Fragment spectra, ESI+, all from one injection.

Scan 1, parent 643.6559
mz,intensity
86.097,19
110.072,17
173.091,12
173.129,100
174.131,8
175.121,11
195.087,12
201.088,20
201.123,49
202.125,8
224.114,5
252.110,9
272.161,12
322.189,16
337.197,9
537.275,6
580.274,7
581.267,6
Fragments with one fitting formula: 173.129 C8H17N2O2+, 173.091 C7H13N2O3+, 86.097 C5H12N+. Often a marker: 86.097 (leucine or isoleucine immonium); isomers are possible. No formula scored well. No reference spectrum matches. It comes off at 4.1 min.

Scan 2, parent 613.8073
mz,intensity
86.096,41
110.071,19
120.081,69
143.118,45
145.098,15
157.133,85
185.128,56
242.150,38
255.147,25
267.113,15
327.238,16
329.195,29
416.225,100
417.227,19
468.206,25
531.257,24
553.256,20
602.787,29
Fragments with one fitting formula: 157.133 C8H17N2O+, 143.118 C7H15N2O+, 120.081 C8H10N+, 110.071 C5H8N3+, 86.096 C5H12N+. Often a marker: 120.081 (phenylalanine immonium), 110.071 (histidine immonium), 86.096 (leucine or isoleucine immonium); isomers are possible. No formula scored well. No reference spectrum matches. It comes off at 4.0 min.

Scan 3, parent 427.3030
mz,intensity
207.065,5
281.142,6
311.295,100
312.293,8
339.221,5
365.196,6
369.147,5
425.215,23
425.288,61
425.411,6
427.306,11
Formula candidates: C22H44NaO6+, score 0.08. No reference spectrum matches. It comes off at 8.1 min.

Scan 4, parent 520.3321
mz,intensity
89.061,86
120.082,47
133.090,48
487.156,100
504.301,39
Ion formula probably C22H50NO12+. Some main peaks are unassigned, so the spectrum may be mixed. It comes off at 3.8 min.

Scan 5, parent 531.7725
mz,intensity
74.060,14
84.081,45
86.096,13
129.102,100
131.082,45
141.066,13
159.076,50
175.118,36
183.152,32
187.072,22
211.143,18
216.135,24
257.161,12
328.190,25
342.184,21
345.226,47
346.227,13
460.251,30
Fragments with one fitting formula: 159.076 C6H11N2O3+, 141.066 C6H9N2O2+, 129.102 C6H13N2O+, 86.096 C5H12N+, 84.081 C5H10N+, 74.060 C3H8NO+. Often a marker: 84.081 (lysine or pipecolate immonium); isomers are possible. No formula scored well. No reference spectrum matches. It comes off at 4.1 min.

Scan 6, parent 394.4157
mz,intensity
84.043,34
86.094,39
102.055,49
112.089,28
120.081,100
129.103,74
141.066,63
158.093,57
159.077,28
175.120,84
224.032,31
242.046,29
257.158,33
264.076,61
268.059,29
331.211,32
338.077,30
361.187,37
Fragments with one fitting formula: 159.077 C6H11N2O3+, 158.093 C6H12N3O2+, 141.066 C6H9N2O2+, 129.103 C6H13N2O+, 120.081 C8H10N+, 102.055 C4H8NO2+. Often a marker: 120.081 (phenylalanine immonium); isomers are possible. No formula scored well. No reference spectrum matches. It comes off at 3.7 min.

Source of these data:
Sample origin: Homo sapiens
Instrument: maXis
Preparation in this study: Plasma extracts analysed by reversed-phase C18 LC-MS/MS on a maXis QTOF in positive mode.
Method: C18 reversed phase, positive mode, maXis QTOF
Material: blood plasma
Dataset: ONR - Human-Plasma - QTOF
